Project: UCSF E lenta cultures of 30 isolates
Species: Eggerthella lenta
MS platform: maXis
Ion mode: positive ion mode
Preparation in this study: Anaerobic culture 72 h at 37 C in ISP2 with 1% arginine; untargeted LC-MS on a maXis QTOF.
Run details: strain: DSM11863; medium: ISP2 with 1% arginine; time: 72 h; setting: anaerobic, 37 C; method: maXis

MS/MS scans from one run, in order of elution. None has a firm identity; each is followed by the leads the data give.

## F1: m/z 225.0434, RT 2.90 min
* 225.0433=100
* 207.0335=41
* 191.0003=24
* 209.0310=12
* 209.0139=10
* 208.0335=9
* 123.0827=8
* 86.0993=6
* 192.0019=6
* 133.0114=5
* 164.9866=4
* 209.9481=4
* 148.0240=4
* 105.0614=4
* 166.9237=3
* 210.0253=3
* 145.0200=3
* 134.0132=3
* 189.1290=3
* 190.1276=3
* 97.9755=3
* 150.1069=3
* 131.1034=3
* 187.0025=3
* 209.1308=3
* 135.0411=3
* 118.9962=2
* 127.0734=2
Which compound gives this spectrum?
Mass differences fit H2O to 207.0335.

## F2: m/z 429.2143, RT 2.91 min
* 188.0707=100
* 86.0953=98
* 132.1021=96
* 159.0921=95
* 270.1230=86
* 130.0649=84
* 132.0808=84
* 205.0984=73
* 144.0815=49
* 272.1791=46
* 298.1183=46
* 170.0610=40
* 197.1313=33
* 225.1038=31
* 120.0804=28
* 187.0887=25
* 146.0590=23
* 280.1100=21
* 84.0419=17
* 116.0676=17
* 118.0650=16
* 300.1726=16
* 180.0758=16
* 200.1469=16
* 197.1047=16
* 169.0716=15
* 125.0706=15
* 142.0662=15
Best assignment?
Ion C22H29N4O5+, likely [M+H]+ of C22H28N4O5; structure open. Estimated probability 0.83.
Peak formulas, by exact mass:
  298.1183: C16H16N3O3+
  272.1791: C18H24O2+•
  270.1230: C15H16N3O2+
  225.1038: C14H13N2O+
  205.0984: C11H13N2O2+
  188.0707: C11H10NO2+
  170.0610: C11H8NO+
  169.0716: C6H9N4O2+
  159.0921: C10H11N2+
  146.0590: C7H6N4+•
  144.0815: C10H10N+
  142.0662: C10H8N+
  132.1021: C6H14NO2+
  132.0808: C9H10N+
  130.0649: C9H8N+
  125.0706: C6H9N2O+
  120.0804: C8H10N+
  118.0650: C8H8N+

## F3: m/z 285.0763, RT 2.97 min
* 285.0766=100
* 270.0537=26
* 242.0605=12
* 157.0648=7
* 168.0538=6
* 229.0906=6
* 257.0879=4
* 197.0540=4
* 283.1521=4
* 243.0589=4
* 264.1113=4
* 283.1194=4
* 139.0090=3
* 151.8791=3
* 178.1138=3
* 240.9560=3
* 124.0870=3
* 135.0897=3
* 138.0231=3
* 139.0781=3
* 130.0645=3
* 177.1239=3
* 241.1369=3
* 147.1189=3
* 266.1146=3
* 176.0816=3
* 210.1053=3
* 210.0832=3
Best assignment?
Composition C16H13O5+; not identified further.

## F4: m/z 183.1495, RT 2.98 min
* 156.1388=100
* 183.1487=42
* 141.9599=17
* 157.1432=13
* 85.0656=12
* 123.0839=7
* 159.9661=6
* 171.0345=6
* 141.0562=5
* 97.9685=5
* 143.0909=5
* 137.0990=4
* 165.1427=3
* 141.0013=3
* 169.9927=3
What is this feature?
Ion C10H19N2O+, likely [M+H]+ of C10H18N2O; structure open. A better scan would help confirm this. Estimated probability 0.92.
Peak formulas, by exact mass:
  183.1487: C10H19N2O+ precursor
  156.1388: C9H18NO+ (HCN lost)
  85.0656: C5H9O+ (C5H10N2 lost)

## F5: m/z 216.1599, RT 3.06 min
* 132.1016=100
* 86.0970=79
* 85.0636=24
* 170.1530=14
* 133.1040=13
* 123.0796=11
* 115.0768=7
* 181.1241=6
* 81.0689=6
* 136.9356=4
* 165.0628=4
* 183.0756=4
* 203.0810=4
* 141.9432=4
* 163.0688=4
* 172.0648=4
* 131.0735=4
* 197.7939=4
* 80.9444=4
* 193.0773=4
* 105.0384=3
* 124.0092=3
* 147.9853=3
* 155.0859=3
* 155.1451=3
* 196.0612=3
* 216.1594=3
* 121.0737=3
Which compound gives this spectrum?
Ion C11H22NO3+, likely [M+H]+ of C11H21NO3; structure open. A better scan would help confirm this. Estimated probability 0.78.
Peak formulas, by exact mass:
  216.1594: C11H22NO3+ precursor
  132.1016: C6H14NO2+ (C5H8O lost)
  86.0970: C5H12N+

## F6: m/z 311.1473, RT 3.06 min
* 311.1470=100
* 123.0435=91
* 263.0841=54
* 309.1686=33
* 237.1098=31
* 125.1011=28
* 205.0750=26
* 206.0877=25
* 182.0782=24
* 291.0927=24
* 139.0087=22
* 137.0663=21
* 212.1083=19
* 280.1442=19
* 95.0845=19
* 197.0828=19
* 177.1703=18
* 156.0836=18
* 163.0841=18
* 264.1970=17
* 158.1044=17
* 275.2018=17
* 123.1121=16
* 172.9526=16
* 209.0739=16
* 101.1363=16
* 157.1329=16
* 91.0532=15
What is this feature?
Tentative composition C14H24NaO6+. A better scan would help confirm this. Much of the strong signal is not assigned to this ion.

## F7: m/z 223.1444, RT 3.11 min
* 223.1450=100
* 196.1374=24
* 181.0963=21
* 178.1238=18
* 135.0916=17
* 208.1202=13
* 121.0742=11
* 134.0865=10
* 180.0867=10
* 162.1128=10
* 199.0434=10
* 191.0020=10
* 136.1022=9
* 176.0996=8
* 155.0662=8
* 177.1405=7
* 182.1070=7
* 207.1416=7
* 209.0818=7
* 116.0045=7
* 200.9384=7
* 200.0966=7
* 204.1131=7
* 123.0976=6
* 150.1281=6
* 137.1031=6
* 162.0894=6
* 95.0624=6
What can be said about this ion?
Tentative composition C12H19N2O2+.

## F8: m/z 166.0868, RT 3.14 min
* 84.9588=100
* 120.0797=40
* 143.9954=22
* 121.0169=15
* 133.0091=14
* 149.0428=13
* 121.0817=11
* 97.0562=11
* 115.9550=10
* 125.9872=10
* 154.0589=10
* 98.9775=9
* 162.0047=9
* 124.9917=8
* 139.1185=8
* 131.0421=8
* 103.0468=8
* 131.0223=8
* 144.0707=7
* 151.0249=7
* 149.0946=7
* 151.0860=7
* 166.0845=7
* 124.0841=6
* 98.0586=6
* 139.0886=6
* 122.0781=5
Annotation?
Tentative composition C9H12NO2+. Much of the strong signal is not assigned to this ion.

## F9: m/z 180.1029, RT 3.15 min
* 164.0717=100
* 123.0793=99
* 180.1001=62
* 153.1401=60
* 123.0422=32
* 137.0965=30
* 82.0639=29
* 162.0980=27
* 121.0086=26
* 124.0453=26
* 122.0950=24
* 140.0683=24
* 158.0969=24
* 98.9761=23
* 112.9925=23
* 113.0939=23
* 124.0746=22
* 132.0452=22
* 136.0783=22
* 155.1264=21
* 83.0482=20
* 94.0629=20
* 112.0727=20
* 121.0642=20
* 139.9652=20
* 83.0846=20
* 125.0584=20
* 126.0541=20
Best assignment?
Mass differences fit HNCO to 137.0965.

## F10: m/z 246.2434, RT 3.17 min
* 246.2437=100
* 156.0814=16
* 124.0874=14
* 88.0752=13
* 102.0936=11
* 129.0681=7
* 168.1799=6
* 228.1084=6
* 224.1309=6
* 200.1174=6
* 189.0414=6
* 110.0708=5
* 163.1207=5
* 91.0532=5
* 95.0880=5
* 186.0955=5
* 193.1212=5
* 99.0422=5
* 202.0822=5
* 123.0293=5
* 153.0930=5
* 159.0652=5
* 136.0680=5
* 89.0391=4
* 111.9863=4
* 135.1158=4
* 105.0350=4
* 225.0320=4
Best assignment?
Tentative composition C14H32NO2+.

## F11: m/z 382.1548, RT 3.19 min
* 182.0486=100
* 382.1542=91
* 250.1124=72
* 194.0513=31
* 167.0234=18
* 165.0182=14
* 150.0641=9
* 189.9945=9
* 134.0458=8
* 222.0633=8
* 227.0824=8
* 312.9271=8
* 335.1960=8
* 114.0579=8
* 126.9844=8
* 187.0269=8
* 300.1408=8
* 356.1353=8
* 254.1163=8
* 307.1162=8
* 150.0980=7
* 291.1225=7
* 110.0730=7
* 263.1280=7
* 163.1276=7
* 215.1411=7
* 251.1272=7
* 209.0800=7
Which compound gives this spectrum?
Ion C16H24N5O4S+, likely [M+H]+ of C16H23N5O4S; structure open. Class: Purine nucleosides. Estimated probability 0.74.
Peak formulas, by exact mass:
  382.1542: C16H24N5O4S+ precursor
  254.1163: C8H20N3O4S+
  250.1124: C11H16N5S+
  222.0633: C8H8N5O3+
  194.0513: C9H10N2OS+•
  182.0486: C5H12NO4S+
  165.0182: C8H5O4+
  163.1276: C7H19N2S+
  126.9844: C5H3O2S+
Structure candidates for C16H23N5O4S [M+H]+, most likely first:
  CSc1nc(NCC=C(C)C)c2ncn(C3OC(CO)C(O)C3O)c2n1, p=0.38
  CSc1nc2c(NCC=C(C)C)ncnc2n1C1OC(CO)C(O)C1O, p=0.06
  C=C(C)CCNc1nc(SC)nc2c1ncn2C1OC(CO)C(O)C1O, p=0.04
  none of these, p=0.52

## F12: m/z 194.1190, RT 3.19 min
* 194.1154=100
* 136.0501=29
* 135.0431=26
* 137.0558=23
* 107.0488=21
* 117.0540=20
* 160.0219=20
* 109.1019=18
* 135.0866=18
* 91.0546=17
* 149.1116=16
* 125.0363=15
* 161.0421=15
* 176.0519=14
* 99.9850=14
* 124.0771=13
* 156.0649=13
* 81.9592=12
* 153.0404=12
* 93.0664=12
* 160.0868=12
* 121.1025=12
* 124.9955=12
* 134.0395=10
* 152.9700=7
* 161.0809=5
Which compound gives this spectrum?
Fragments with one fitting formula: 109.1019 C8H13+, 91.0546 C7H7+. Possible markers: 91.0546 (benzyl or tropylium).

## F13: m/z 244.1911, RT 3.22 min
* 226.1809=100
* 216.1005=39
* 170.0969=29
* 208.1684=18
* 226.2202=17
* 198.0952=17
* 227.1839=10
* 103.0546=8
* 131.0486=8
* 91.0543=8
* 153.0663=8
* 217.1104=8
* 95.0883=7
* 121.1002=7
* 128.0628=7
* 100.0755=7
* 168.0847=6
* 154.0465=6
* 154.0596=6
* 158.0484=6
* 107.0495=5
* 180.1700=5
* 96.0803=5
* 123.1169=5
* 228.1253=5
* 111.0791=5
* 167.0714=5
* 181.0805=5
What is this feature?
Ion C13H26NO3+, likely [M+H]+ of C13H25NO3; structure open.

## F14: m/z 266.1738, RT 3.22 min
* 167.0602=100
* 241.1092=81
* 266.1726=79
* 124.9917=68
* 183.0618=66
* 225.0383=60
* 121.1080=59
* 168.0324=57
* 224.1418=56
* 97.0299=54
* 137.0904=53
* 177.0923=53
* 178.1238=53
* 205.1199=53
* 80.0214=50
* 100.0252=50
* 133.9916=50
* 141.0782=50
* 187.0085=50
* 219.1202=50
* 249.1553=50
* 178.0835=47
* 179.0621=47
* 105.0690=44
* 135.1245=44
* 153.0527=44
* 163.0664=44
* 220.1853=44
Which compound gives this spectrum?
Composition C13H25NNaO3+; not identified further. Another ion of the same compound would help confirm this. Much of the strong signal is not assigned to this ion.

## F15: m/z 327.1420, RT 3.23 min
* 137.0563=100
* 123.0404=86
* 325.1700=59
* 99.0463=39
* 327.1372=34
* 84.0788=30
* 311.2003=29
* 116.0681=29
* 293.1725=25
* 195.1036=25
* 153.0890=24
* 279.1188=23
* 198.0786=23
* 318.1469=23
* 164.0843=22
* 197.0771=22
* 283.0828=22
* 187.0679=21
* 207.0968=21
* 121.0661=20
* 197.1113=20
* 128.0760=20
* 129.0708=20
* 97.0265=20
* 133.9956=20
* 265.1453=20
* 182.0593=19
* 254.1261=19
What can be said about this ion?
Tentative composition C14H24NaO7+. The call may need more than this one scan. Much of the strong signal is not assigned to this ion.
